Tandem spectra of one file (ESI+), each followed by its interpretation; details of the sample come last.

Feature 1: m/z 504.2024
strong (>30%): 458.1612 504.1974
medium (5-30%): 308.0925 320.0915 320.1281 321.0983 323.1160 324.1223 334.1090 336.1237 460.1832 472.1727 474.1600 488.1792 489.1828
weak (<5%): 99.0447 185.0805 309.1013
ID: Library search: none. Formula: undetermined. Losses from the precursor: C2H6O to 458.1612. Small ions: 99.0447 C5H7O2+. CE 27.5.

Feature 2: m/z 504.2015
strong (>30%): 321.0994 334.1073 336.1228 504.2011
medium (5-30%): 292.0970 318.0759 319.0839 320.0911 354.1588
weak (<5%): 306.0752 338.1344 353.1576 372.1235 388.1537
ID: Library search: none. Formula candidates: C21H34N3O9S+ (100% of fragment height). CE 27.5.

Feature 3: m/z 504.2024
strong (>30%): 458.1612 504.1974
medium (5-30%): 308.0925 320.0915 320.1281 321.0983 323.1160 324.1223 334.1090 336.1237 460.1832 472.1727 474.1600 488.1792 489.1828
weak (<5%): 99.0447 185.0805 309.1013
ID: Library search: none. Formula: undetermined. Losses from the precursor: C2H6O to 458.1612. Small ions: 99.0447 C5H7O2+. CE 27.5.

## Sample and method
Source given for the study: Coptis chinensis
MS platform: Q Exactive
Study: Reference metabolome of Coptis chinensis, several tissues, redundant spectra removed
